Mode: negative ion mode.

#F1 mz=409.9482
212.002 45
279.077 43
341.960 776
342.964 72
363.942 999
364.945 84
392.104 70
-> Likely inorganic or metal-containing ion. Collision energy 35.

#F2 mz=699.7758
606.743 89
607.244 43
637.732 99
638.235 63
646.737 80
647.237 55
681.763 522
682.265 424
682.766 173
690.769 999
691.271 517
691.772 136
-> Likely inorganic or metal-containing ion. Collision energy 35.

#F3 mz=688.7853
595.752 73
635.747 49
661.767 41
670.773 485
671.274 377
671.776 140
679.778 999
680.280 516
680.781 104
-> Likely inorganic or metal-containing ion. Collision energy 35.

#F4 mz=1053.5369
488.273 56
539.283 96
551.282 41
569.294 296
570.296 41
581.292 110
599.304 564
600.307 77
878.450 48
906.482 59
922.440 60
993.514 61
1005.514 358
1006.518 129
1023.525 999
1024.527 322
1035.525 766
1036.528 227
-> Ion formula probably C49H73N12O14-. Collision energy 35.
Fragment ions: 1035.525 = C49H71N12O13- (loss of H2O) | 1023.525 = C48H71N12O13- (loss of CH2O) | 1005.514 = C48H69N12O12- (loss of CH4O2) | 993.514 = C47H69N12O12- (loss of C2H4O2) | 906.482 = C43H68N7O14-

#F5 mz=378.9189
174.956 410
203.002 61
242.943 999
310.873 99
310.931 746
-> Likely inorganic or metal-containing ion. Collision energy 35.

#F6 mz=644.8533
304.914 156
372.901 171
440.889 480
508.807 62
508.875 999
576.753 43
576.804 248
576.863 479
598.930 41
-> Likely inorganic or metal-containing ion. Collision energy 35.

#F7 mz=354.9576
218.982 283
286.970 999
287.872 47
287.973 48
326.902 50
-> Likely inorganic or metal-containing ion. Collision energy 35.

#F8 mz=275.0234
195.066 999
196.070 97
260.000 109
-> [M-H]- of C10H12O7S; probably Dihydro-ferulic acid sulfate, COc1cc(CCC(=O)O)ccc1OS(=O)(=O)O or a near isomer. Likely class: Phenylpropanoic acids. Collision energy 35.
Fragment ions: 260.000 = C9H8O7S-• | 195.066 = C10H11O4- (loss of SO3)
Possible structures for C10H12O7S [M-H]- (probability): Dihydro-ferulic acid sulfate, COc1cc(CCC(=O)O)ccc1OS(=O)(=O)O (0.16) | COc1ccc(CCC(=O)O)cc1OS(=O)(=O)O (0.09) | none of these (0.75)

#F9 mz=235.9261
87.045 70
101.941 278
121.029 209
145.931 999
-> Likely inorganic or metal-containing ion. Collision energy 35.

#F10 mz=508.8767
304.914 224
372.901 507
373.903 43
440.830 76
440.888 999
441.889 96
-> Likely inorganic or metal-containing ion. Collision energy 35.

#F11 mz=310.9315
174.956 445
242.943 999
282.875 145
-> Likely inorganic or metal-containing ion. Collision energy 35.

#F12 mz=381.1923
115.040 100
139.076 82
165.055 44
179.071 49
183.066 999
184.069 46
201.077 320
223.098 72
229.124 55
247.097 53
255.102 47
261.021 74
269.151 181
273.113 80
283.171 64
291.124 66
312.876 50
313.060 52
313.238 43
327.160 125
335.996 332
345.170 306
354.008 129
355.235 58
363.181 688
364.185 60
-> Ion formula probably C20H29O7-. Collision energy 35.
Fragment ions: 363.181 = C20H27O6- (loss of H2O) | 345.170 = C20H25O5- (loss of 2 H2O) | 327.160 = C20H23O4- (loss of 3 H2O) | 291.124 = C16H19O5- (loss of C4H10O2) | 283.171 = C19H23O2- (loss of CH6O5) | 247.097 = C14H15O4- | 229.124 = C15H17O2- | 223.098 = C12H15O4- | 201.077 = C9H13O5- | 183.066 = C9H11O4- | 179.071 = C10H11O3- | 165.055 = C9H9O3- | 139.076 = C8H11O2- | 115.040 = C5H7O3-

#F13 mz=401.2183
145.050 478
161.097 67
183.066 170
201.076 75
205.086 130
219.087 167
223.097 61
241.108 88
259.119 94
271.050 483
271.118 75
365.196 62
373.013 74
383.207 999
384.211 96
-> Ion formula probably C20H33O8-. Collision energy 35.
Fragment ions: 383.207 = C20H31O7- (loss of H2O) | 271.118 = C13H19O6- | 259.119 = C12H19O6- | 241.108 = C12H17O5- | 223.097 = C12H15O4- | 219.087 = C9H15O6- | 205.086 = C12H13O3- | 201.076 = C9H13O5- | 183.066 = C9H11O4- | 161.097 = C11H13O- | 145.050 = C6H9O4-

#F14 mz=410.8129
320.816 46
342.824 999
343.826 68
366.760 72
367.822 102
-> Likely inorganic or metal-containing ion. Collision energy 35.

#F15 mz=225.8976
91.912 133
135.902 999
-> Likely inorganic or metal-containing ion. Collision energy 35.

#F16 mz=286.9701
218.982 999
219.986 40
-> Likely inorganic or metal-containing ion. Collision energy 35.
